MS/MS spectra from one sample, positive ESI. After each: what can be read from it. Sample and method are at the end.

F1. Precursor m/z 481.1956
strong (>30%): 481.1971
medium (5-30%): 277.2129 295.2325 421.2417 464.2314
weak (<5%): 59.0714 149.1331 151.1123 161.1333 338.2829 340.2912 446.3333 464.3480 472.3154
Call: By mass alone: 161.1333 C12H17+, 151.1123 C10H15O+, 149.1331 C11H17+. Retention time: 1.3 min.

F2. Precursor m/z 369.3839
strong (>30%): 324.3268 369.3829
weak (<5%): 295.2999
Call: Precursor loses C2H7N to 324.3268. Ion C23H49N2O+, likely [M+H]+ of C23H48N2O; structure open. Retention time: 4.5 min.
Chance of each structure for C23H48N2O [M+H]+: 0.30 Stearamidopropyl dimethylamine, CCCCCCCCCCCCCCCCCC(=O)NCCCN(C)C | 0.27 N-[3-(dimethylamino)propyl]-16-methylheptadecanamide, CC(C)CCCCCCCCCCCCCCC(=O)NCCCN(C)C | 0.09 N-[1-(dimethylamino)propan-2-yl]octadecanamide, CCCCCCCCCCCCCCCCCC(=O)NC(C)CN(C)C | 0.34 none of these

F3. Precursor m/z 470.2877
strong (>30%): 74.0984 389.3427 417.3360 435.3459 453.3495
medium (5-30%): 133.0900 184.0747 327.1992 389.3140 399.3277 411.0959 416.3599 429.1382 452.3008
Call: Not annotated. Retention time: 1.0 min.

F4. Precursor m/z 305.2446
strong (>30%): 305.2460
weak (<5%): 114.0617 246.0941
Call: Ion formula C18H34NaO2+; adduct and structure open. Another ion of the same compound would help confirm this. Retention time: 3.1 min.

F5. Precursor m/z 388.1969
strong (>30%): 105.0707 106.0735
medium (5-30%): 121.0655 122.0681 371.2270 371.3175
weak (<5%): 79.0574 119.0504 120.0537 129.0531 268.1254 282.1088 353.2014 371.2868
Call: Ion formula probably C18H30NO8+. This spectrum alone may not be enough to confirm it. Retention time: 0.5 min.

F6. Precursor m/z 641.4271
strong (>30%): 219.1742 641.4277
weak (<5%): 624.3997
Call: Formula candidates: C36H57N4O6+, score 0.31. Retention time: 3.4 min.

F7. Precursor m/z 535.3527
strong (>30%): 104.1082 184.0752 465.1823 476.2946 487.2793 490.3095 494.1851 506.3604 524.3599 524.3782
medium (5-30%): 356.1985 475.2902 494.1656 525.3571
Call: Unassigned. Retention time: 2.4 min.

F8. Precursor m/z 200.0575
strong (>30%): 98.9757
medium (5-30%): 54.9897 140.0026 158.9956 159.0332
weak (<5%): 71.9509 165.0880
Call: Probably not a sample metabolite as such: calcium adduct ion, CaC7H14NO3+. Retention time: 5.0 min.

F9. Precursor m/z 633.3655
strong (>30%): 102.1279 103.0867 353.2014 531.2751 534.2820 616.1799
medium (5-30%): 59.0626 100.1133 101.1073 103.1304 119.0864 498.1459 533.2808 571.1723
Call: By mass alone: 119.0864 C9H11+, 103.0867 C4H11N2O+, 102.1279 C6H16N+, 101.1073 C5H13N2+. Retention time: 2.7 min.

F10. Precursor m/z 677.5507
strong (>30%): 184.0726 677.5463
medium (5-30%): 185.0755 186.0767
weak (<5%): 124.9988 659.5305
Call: Ion formula probably C37H76N2O6P+. What was isolated is the M+2 isotope of that ion. Retention time: 5.2 min.

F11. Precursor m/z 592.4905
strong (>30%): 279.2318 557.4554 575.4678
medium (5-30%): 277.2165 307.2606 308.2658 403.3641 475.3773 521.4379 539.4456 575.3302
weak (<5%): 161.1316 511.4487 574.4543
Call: Precursor loses H2O + NH3 to 557.4554. Fragments: 575.4678 C36H63O5+, 557.4554 C36H61O4+, 539.4456 C36H59O3+, 279.2318 C18H31O2+. Ion C36H66NO5+, likely [M+NH4]+ of C36H62O5; structure open. Retention time: 3.1 min.

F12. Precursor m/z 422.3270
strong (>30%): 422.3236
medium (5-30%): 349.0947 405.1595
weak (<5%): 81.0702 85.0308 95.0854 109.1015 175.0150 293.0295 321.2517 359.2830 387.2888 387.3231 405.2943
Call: Precursor loses H2O + NH3 to 387.2888. By mass alone: 109.1015 C8H13+, 95.0854 C7H11+, 81.0702 C6H9+. Retention time: 1.0 min.

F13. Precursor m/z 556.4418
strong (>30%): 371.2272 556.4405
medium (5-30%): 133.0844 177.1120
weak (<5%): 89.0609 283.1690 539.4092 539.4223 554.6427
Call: Ion formula probably C28H62NO9+. This spectrum alone may not be enough to confirm it. Retention time: 5.4 min.
Chance of each structure for C28H58O9 [M+NH4]+: 0.45 Octaethylene glycol monododecyl ether, CCCCCCCCCCCCOCCOCCOCCOCCOCCOCCOCCOCCO | 0.55 none of these

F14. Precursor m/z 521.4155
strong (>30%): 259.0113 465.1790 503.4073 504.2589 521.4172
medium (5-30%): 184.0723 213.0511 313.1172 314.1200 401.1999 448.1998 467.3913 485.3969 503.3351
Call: Precursor loses H2O to 503.4073. Fragments: 503.4073 C32H55O4+, 485.3969 C32H53O3+. Ion formula probably C32H57O5+. Retention time: 1.9 min.

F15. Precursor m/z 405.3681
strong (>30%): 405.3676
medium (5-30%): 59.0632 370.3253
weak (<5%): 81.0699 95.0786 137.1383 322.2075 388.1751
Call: Ion formula C22H49N2O4+; adduct and structure open. Another ion of the same compound would help confirm this. Retention time: 2.7 min.

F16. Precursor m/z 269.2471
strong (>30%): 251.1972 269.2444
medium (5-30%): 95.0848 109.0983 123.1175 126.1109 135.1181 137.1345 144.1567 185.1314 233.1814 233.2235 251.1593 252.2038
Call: By mass alone: 123.1175 C9H15+, 95.0848 C7H11+. Retention time: 1.0 min.

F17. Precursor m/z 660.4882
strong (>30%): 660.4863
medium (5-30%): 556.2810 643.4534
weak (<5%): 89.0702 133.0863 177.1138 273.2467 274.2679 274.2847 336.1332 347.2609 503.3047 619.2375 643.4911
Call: By mass alone: 133.0863 C6H13O3+, 89.0702 C3H9N2O+. Possible markers: 133.0863 (polyethylene glycol unit). Retention time: 1.1 min.

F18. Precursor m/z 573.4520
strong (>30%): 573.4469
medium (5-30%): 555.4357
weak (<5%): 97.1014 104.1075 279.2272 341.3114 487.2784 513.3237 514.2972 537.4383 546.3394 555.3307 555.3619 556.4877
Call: By mass alone: 104.1075 C5H14NO+, 97.1014 C7H13+. Possible markers: 104.1075 (choline). Retention time: 2.4 min.

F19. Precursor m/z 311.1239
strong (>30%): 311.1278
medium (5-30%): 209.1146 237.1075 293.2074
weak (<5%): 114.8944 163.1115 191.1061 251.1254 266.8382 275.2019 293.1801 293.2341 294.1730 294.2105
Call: Not annotated. Retention time: 0.5 min.

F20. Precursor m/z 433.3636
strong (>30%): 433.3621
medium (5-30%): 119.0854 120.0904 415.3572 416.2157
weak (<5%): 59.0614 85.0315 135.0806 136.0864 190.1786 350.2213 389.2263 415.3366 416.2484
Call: By mass alone: 136.0864 C7H10N3+, 135.0806 C9H11O+, 119.0854 C9H11+. Retention time: 3.3 min.

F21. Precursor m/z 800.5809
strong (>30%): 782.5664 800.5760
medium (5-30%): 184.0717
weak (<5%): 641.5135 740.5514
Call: A weak lead: PC 36:3;O, C44H82NO9P, [M+H]+. Retention time: 5.0 min.

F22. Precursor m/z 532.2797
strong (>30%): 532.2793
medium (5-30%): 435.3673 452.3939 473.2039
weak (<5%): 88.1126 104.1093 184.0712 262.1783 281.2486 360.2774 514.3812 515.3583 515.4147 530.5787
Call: By mass alone: 88.1126 C5H14N+. Retention time: 1.2 min.

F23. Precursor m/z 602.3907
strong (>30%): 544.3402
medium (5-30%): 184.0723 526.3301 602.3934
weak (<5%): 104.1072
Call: Unknown. Retention time: 1.3 min.

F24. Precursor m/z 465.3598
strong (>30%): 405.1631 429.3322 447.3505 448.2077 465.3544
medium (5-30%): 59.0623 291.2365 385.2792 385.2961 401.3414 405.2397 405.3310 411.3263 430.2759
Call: Precursor loses H2O to 447.3505. Retention time: 0.9 min.

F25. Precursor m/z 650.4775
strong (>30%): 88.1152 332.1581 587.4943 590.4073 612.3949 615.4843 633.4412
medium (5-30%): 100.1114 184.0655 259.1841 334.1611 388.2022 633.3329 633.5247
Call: Ion formula probably C34H69NO8P+. A better scan would help confirm this. Retention time: 3.9 min.

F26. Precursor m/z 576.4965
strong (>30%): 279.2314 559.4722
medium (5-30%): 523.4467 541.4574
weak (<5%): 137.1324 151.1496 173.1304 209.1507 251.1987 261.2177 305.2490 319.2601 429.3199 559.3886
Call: Precursor loses NH3 to 559.4722. Formula candidates: C34H67NNaO4+, score 0.23. Retention time: 3.7 min.

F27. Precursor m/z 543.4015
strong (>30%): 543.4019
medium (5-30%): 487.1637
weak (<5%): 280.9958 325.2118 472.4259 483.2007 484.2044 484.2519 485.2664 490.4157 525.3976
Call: Ion formula C32H56NaO5+; adduct and structure open. Another ion of the same compound would help confirm this. Retention time: 1.9 min.

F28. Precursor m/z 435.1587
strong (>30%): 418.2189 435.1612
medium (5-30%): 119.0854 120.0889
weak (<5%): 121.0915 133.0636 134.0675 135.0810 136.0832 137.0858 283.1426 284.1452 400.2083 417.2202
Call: By mass alone: 135.0810 C9H11O+, 119.0854 C9H11+. Retention time: 0.8 min.

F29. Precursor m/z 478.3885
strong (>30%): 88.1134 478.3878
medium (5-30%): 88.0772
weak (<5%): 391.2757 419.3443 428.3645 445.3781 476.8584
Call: Ion formula probably C29H52NO4+. A better scan would help confirm this. Retention time: 5.3 min.

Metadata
Sample metadata: run type: pooled QC; method: positive mode
Data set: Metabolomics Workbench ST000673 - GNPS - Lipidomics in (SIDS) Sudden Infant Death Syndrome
Keywords: Metabolomics Workbench, ST000673, MS analysis
